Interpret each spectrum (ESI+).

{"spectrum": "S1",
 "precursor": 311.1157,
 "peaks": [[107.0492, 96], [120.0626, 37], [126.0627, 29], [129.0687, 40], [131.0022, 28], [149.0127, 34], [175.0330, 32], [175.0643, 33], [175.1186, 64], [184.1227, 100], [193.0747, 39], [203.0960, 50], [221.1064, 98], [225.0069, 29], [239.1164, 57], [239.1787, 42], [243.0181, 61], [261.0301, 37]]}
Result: Unknown. tR 3.7 min.

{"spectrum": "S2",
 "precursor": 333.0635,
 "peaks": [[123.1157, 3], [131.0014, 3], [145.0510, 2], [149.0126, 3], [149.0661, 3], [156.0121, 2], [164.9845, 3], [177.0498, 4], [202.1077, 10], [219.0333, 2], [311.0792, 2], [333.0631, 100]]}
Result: Composition C12H14N4NaO4S+; not identified further. Another ion of the same compound would help confirm this. tR 3.9 min.

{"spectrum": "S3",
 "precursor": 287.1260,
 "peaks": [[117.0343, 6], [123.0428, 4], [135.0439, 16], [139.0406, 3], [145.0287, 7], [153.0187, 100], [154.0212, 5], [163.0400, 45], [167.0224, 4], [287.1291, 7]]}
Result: Reads as calcium adduct ion (CaC9H24N2O4Na+). Estimated probability 0.50. tR 3.9 min.

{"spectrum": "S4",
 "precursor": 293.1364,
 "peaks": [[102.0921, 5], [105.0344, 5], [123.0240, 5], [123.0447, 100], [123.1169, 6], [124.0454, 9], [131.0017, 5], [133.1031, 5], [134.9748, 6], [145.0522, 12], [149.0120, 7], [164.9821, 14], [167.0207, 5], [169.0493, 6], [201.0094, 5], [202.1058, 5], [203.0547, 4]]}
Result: Likely formula C14H22O5 ([M+Na]+, ion C14H22NaO5+). Another ion of the same compound would help confirm this. Estimated probability 0.86. tR 4.0 min.
Peaks: 169.0493 = C8H9O4+; 123.1169 = C9H15+; 123.0447 = C7H7O2+; 105.0344 = C7H5O+

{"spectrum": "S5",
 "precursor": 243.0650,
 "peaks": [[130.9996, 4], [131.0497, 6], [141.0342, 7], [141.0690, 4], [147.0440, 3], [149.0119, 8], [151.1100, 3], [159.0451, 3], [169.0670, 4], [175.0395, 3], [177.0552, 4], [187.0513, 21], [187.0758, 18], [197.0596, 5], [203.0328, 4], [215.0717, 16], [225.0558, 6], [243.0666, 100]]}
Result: Likely formula C14H10O4 ([M+H]+, ion C14H11O4+). Estimated probability 0.92. tR 4.1 min.
Peaks: 243.0666 = precursor; 225.0558 = C14H9O3+ loss of H2O; 215.0717 = C13H11O3+ loss of CO; 197.0596 = C13H9O2+ loss of CH2O2; 187.0758 = C12H11O2+ loss of C2O2; 177.0552 = C10H9O3+ loss of C4H2O; 175.0395 = C10H7O3+ loss of C4H4O; 159.0451 = C10H7O2+ loss of C4H4O2; 147.0440 = C9H7O2+ loss of C5H4O2; 131.0497 = C9H7O+

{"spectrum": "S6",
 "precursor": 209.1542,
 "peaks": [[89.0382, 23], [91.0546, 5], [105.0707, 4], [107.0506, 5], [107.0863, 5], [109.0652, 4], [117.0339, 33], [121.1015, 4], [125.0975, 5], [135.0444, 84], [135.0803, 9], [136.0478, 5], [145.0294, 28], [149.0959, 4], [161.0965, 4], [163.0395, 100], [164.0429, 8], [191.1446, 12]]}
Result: Composition C13H21O2+; not identified further. A better scan would help confirm this. Much of the strong signal is not assigned to this ion. tR 4.1 min.

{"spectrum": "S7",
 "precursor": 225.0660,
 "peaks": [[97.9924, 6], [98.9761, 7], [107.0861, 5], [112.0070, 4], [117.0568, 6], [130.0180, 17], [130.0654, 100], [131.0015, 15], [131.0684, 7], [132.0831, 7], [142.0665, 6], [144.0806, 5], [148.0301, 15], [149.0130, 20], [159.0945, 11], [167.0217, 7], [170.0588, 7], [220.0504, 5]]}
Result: Small ions: 130.0654 C9H8N+. Often a marker: 130.0654 (indole methylene); isomers are possible. Candidate ion formulas, none certain: C13H9N2O2+ (26% of fragment height). tR 4.2 min.

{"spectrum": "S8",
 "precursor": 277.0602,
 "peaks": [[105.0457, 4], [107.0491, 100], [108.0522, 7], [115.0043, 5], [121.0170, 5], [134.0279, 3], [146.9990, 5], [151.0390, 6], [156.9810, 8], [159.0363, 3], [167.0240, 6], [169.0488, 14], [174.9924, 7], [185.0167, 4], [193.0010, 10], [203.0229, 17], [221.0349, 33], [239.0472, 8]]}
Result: Likely metal adduct ion. Estimated probability 0.56. tR 4.4 min.

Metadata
Source given for the study: food metagenome
Mass spectrometer: maXis
Extract: methanol
Method: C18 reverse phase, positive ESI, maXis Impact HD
Material: supernatant from fermenting juice
Strain: apple variety Fuji
Latitude and longitude as deposited: 33.07 N, 116.59 W
Time: day 21 of fermentation
Study: GFOP - Food - Plate1-26;28
